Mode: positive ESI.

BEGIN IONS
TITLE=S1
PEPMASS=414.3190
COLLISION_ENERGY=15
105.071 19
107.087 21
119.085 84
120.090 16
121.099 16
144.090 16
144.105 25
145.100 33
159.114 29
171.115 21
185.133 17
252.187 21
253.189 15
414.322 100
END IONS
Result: Tentative composition C23H44NO5+. This spectrum alone may not be enough to confirm it. Retention time: 11.8 min.

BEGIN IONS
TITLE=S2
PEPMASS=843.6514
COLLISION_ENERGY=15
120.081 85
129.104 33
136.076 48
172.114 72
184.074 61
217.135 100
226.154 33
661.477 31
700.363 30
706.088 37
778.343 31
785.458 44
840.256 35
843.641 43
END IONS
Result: By mass alone: 136.076 C8H10NO+, 120.081 C8H10N+. Commonly read as 136.076 (tyrosine immonium), 120.081 (phenylalanine immonium), though other structures fit. The spectrum may be mixed. Retention time: 11.8 min.

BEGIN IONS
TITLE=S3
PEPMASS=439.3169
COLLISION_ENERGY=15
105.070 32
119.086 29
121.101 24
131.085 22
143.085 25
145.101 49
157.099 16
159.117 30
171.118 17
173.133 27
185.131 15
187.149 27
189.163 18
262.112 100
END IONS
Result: Fragments: 145.101 C11H13+, 105.070 C8H9+. Tentative composition C29H43O3+. Retention time: 11.5 min.

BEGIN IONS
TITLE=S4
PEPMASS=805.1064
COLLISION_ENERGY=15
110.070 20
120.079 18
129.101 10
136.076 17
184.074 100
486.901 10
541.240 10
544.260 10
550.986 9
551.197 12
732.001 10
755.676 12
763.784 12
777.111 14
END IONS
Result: No confident match or formula. The spectrum may be mixed. Retention time: 11.4 min.

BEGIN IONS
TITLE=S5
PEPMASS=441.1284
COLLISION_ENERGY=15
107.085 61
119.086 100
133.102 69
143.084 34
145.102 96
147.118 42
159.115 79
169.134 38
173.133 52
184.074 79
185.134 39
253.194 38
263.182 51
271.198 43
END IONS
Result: By mass alone: 145.102 C11H13+, 119.086 C9H11+, 107.085 C8H11+. Retention time: 11.7 min.

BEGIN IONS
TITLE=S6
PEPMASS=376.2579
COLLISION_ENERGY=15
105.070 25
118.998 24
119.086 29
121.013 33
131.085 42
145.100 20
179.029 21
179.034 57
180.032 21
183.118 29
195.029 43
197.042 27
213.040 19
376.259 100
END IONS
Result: The ion is C21H34N3O3+. This scan alone may not settle the call. Retention time: 11.9 min.

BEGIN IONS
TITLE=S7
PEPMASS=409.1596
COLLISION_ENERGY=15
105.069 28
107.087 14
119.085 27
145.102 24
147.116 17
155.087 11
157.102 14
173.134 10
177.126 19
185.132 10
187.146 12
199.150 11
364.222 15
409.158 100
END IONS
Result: By mass alone: 145.102 C11H13+, 119.085 C9H11+, 105.069 C8H9+. Retention time: 11.7 min.

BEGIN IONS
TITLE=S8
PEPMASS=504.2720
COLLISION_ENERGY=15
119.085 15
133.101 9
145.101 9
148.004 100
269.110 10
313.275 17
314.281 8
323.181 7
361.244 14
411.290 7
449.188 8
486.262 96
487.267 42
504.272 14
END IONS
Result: Ion C26H43NNaO5S+, likely [M+Na]+ of C26H43NO5S; structure open. Class: Steroids and steroid derivatives. Retention time: 11.4 min.
Possible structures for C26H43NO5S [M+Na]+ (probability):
0.37 CC(CCC(=O)NCCS(=O)(=O)O)C1CCC2C3CC=C4CC(O)CCC4(C)C3CCC12C
0.05 CC(CCC(=O)NCCS(=O)(=O)O)C1CCC2C3CCC4CC=CCC4(C)C3CC(O)C12C (in silico)
0.58 something else

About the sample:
Acquired on: Waters SYNAPT G2-S
